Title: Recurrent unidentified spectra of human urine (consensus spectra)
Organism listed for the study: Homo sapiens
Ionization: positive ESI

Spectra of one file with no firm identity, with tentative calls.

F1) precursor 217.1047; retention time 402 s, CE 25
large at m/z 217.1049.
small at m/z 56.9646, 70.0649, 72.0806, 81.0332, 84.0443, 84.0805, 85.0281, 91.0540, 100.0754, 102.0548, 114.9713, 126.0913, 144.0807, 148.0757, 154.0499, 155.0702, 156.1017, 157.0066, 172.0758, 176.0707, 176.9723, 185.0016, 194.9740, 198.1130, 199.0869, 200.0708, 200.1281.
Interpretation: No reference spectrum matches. No formula scored well. By mass alone: 126.0913 C7H12NO+, 100.0754 C5H10NO+, 91.0540 C7H7+, 84.0805 C5H10N+, 84.0443 C4H6NO+, 72.0806 C4H10N+, 70.0649 C4H8N+. Often a marker: 84.0805 (lysine or pipecolate immonium), 84.0443 (glutamate or glutamine fragment); isomers are possible.

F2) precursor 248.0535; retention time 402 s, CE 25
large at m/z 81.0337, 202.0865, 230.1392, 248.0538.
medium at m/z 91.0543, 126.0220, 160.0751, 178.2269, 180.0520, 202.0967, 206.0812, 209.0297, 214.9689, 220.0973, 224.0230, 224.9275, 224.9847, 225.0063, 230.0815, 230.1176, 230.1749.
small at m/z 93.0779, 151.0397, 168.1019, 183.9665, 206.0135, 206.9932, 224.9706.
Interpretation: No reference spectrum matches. No formula scored well. By mass alone: 91.0543 C7H7+, 81.0337 C5H5O+. Often a marker: 91.0543 (benzyl or tropylium); isomers are possible.

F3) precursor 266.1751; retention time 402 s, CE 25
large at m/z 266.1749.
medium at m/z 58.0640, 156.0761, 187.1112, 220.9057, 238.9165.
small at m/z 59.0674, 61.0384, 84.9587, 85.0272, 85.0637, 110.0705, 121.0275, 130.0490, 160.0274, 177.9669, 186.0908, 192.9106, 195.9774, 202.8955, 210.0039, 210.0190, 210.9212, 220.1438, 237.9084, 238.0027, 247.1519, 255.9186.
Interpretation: Best ion formula, uncertain: C15H24NO3+.

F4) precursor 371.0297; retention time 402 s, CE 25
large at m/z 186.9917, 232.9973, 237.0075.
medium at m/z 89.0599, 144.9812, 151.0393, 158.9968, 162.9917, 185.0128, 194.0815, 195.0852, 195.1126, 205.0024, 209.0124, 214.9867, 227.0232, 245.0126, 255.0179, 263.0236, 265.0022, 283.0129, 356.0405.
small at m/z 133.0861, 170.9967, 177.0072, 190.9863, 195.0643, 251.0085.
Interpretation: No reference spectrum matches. Candidate ion formulas, none certain: C16H13NaO7P+, score 0.21. By mass alone: 133.0861 C6H13O3+, 89.0599 C4H9O2+. Often a marker: 89.0599 (polyethylene glycol unit); isomers are possible.

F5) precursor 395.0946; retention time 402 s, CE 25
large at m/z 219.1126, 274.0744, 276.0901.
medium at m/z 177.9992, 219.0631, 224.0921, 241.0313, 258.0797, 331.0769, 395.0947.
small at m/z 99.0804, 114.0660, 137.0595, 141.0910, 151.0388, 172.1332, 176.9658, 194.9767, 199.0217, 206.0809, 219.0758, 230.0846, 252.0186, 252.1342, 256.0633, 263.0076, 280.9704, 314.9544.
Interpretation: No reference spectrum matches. No formula scored well. Precursor loses C6H8O6 to 219.0631. By mass alone: 172.1332 C9H18NO2+, 151.0388 C8H7O3+, 141.0910 C8H13O2+, 114.0660 C4H8N3O+, 99.0804 C6H11O+.

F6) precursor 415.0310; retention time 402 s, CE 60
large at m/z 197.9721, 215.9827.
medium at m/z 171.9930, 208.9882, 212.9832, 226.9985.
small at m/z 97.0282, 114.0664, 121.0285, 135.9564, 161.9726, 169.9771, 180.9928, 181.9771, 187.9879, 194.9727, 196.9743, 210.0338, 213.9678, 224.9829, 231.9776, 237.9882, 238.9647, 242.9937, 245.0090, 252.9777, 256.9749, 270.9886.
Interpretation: Likely inorganic or metal-containing ion. (p = 0.80)

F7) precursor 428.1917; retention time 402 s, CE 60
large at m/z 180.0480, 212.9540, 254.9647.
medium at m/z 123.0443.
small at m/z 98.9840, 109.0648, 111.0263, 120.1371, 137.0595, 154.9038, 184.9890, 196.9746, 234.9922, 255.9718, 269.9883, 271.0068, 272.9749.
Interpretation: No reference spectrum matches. No formula scored well. By mass alone: 123.0443 C7H7O2+, 109.0648 C7H9O+.

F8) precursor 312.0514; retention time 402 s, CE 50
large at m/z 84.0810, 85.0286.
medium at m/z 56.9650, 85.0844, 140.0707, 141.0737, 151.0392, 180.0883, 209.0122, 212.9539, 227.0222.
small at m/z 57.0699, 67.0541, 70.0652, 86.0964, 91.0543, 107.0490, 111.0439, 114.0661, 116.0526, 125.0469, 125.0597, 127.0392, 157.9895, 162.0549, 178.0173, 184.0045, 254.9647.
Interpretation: Ion C11H15NNaO6S+, likely [M+Na]+ of C11H15NO6S; structure open. Likely class: Carboxylic acids and derivatives. A better scan would help confirm this. (p = 0.92)

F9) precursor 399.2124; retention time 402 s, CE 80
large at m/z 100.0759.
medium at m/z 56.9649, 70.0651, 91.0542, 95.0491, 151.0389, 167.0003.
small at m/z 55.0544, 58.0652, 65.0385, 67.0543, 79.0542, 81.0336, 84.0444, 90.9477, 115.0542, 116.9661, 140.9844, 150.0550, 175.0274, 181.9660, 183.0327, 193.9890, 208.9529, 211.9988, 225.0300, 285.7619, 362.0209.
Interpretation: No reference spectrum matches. No formula scored well. By mass alone: 151.0389 C8H7O3+, 100.0759 C5H10NO+, 95.0491 C6H7O+, 91.0542 C7H7+, 79.0542 C6H7+, 70.0651 C4H8N+, 65.0385 C5H5+, 58.0652 C3H8N+. Often a marker: 91.0542 (benzyl or tropylium), 70.0651 (proline immonium); isomers are possible.

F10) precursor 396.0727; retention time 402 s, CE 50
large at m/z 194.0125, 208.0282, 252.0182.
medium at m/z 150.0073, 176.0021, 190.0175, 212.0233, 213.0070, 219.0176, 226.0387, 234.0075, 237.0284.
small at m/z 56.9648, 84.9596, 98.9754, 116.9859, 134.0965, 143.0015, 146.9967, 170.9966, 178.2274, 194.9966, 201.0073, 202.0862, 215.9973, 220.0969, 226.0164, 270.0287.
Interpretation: Likely metal adduct ion. (p = 0.63)

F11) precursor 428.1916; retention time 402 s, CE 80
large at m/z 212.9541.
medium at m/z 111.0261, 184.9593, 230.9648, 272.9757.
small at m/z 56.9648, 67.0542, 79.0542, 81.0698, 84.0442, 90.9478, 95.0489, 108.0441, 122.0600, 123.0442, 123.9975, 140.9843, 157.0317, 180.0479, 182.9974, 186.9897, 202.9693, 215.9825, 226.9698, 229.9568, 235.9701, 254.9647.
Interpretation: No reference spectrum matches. No formula scored well. By mass alone: 123.0442 C7H7O2+, 95.0489 C6H7O+, 81.0698 C6H9+.

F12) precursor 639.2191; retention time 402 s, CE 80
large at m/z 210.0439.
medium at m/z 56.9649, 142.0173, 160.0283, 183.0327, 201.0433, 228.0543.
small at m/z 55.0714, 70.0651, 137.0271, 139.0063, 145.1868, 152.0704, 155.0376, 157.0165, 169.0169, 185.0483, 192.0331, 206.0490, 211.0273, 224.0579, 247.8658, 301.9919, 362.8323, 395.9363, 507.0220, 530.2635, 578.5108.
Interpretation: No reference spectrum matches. No formula scored well. By mass alone: 152.0704 C8H10NO2+, 70.0651 C4H8N+.

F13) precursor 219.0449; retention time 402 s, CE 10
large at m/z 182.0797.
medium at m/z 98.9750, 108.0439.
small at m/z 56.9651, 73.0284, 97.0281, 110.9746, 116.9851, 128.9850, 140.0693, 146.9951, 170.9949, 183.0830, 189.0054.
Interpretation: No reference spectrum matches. No formula scored well. By mass alone: 97.0281 C5H5O2+, 73.0284 C3H5O2+.

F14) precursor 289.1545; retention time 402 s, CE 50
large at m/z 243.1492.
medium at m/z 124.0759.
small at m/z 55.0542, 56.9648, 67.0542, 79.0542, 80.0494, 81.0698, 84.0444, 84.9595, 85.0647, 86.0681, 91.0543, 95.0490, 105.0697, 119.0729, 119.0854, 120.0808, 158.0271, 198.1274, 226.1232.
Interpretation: Best ion formula, uncertain: C16H21N2O3+. A better scan would help confirm this. (p = 0.80)

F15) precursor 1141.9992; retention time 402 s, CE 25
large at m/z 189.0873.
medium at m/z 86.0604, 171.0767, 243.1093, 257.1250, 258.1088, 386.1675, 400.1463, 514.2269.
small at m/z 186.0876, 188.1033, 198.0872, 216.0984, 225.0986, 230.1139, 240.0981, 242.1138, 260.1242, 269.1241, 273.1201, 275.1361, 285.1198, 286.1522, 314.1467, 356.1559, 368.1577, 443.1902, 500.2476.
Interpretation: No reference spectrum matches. No formula scored well. By mass alone: 171.0767 C7H11N2O3+, 86.0604 C4H8NO+.

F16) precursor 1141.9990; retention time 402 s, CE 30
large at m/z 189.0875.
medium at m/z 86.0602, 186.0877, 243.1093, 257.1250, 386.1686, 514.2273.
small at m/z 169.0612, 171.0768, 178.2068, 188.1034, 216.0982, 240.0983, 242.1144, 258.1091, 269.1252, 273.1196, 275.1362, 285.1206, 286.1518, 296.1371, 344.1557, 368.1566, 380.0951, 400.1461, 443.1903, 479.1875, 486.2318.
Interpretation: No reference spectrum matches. No formula scored well. By mass alone: 171.0768 C7H11N2O3+, 169.0612 C7H9N2O3+, 86.0602 C4H8NO+.

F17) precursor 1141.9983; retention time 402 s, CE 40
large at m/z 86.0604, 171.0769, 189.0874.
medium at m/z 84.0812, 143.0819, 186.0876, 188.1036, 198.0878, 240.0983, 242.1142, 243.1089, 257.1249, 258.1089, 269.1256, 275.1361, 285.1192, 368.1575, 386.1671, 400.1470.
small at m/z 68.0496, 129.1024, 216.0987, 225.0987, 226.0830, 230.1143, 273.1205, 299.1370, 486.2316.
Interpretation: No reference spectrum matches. No formula scored well. By mass alone: 171.0769 C7H11N2O3+, 143.0819 C6H11N2O2+, 129.1024 C6H13N2O+, 86.0604 C4H8NO+, 84.0812 C5H10N+, 68.0496 C4H6N+. Often a marker: 84.0812 (lysine or pipecolate immonium); isomers are possible.

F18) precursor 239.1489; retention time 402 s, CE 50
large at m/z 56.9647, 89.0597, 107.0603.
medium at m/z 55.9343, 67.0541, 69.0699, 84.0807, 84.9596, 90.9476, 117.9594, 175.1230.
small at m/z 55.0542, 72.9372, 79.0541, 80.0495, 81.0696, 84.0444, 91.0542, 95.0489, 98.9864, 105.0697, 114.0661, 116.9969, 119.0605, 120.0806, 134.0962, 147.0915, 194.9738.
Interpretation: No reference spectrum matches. No formula scored well. By mass alone: 120.0806 C8H10N+, 119.0605 C7H7N2+, 114.0661 C4H8N3O+, 107.0603 C6H7N2+, 89.0597 C4H9O2+, 84.0807 C5H10N+, 84.0444 C4H6NO+, 80.0495 C5H6N+. Often a marker: 89.0597 (polyethylene glycol unit), 84.0807 (lysine or pipecolate immonium); isomers are possible.

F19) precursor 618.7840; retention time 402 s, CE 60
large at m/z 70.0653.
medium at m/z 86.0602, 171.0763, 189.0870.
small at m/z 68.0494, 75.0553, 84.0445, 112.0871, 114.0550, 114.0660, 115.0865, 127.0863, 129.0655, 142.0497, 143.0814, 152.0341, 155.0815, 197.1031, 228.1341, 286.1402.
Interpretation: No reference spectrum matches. No formula scored well. By mass alone: 171.0763 C7H11N2O3+, 143.0814 C6H11N2O2+, 114.0660 C4H8N3O+, 112.0871 C5H10N3+, 86.0602 C4H8NO+, 84.0445 C4H6NO+, 75.0553 C2H7N2O+, 70.0653 C4H8N+. Often a marker: 70.0653 (proline immonium); isomers are possible.
